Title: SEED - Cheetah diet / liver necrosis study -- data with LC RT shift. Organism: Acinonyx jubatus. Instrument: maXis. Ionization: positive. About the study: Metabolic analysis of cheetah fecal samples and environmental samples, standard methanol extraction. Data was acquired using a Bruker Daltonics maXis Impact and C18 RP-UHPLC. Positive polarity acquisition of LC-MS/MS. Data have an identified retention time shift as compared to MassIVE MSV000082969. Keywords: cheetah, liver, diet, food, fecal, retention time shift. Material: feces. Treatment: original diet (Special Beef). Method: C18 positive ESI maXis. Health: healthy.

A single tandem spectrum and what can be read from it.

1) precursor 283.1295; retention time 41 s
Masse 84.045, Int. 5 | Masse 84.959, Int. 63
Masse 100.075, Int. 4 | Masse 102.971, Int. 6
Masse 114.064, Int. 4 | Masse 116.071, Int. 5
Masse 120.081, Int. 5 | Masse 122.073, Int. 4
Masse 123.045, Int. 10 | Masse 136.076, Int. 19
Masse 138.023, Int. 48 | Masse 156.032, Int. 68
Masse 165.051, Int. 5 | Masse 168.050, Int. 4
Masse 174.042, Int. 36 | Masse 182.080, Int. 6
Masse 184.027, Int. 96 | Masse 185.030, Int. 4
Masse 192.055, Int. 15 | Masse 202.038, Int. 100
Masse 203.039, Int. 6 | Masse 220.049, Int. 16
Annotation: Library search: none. Tentative formulas, best first: C11H24O6P+ (score 0.12, explains 42%).
